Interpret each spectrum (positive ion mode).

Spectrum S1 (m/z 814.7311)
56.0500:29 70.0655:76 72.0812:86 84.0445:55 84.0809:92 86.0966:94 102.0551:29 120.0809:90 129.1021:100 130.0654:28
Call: Low-mass fragments fit 130.0654 C9H8N+, 129.1021 C6H13N2O+, 120.0809 C8H10N+, 102.0551 C4H8NO2+, 86.0966 C5H12N+, 84.0809 C5H10N+, 84.0445 C4H6NO+, 72.0812 C4H10N+, 70.0655 C4H8N+, 56.0500 C3H6N+. Often a marker: 130.0654 (indole methylene), 120.0809 (phenylalanine immonium), 86.0966 (leucine or isoleucine immonium); isomers are possible. Formula: undetermined. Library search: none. Observed at 253 s.

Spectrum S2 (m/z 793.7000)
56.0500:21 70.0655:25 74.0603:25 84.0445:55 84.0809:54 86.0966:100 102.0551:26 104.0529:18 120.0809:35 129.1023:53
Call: Low-mass fragments fit 129.1023 C6H13N2O+, 120.0809 C8H10N+, 102.0551 C4H8NO2+, 86.0966 C5H12N+, 84.0809 C5H10N+, 84.0445 C4H6NO+, 74.0603 C3H8NO+, 70.0655 C4H8N+, 56.0500 C3H6N+. Often a marker: 120.0809 (phenylalanine immonium), 86.0966 (leucine or isoleucine immonium), 84.0809 (lysine or pipecolate immonium); isomers are possible. Formula: undetermined. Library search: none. Observed at 256 s.

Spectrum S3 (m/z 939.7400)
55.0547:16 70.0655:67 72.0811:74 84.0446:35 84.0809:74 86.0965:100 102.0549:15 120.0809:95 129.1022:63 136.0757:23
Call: Low-mass fragments fit 136.0757 C8H10NO+, 129.1022 C6H13N2O+, 120.0809 C8H10N+, 102.0549 C4H8NO2+, 86.0965 C5H12N+, 84.0809 C5H10N+, 84.0446 C4H6NO+, 72.0811 C4H10N+, 70.0655 C4H8N+, 55.0547 C4H7+. Often a marker: 136.0757 (tyrosine immonium), 120.0809 (phenylalanine immonium), 86.0965 (leucine or isoleucine immonium); isomers are possible. Formula: undetermined. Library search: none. Observed at 264 s.

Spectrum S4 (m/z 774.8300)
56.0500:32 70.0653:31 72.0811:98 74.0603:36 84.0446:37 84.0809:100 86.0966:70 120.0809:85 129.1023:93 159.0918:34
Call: Low-mass fragments fit 159.0918 C10H11N2+, 129.1023 C6H13N2O+, 120.0809 C8H10N+, 86.0966 C5H12N+, 84.0809 C5H10N+, 84.0446 C4H6NO+, 74.0603 C3H8NO+, 72.0811 C4H10N+, 70.0653 C4H8N+, 56.0500 C3H6N+. Often a marker: 159.0918 (tryptophan immonium), 120.0809 (phenylalanine immonium), 86.0966 (leucine or isoleucine immonium); isomers are possible. Formula: undetermined. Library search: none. Observed at 250 s.

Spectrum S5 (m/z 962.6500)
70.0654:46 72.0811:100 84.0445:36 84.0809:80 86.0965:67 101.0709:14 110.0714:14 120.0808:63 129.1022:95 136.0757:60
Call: Low-mass fragments fit 136.0757 C8H10NO+, 129.1022 C6H13N2O+, 120.0808 C8H10N+, 110.0714 C5H8N3+, 101.0709 C4H9N2O+, 86.0965 C5H12N+, 84.0809 C5H10N+, 84.0445 C4H6NO+, 72.0811 C4H10N+, 70.0654 C4H8N+. Often a marker: 136.0757 (tyrosine immonium), 120.0808 (phenylalanine immonium), 86.0965 (leucine or isoleucine immonium); isomers are possible. Formula: undetermined. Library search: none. Observed at 282 s.

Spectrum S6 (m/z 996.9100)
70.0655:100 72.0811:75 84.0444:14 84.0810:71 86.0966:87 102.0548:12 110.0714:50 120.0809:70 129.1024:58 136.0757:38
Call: Low-mass fragments fit 136.0757 C8H10NO+, 129.1024 C6H13N2O+, 120.0809 C8H10N+, 110.0714 C5H8N3+, 102.0548 C4H8NO2+, 86.0966 C5H12N+, 84.0810 C5H10N+, 84.0444 C4H6NO+, 72.0811 C4H10N+, 70.0655 C4H8N+. Often a marker: 136.0757 (tyrosine immonium), 120.0809 (phenylalanine immonium), 110.0714 (histidine immonium); isomers are possible. Formula: undetermined. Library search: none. Observed at 288 s.

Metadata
Organism: Mus musculus
MS platform: Q Exactive
Study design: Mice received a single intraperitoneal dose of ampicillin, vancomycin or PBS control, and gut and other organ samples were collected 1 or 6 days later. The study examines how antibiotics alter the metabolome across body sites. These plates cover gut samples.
Material: duodenum
Extract: methanol-water (1:1)
Method: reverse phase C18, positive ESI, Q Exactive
Project: ABX 3D Mouse Plates 1-16
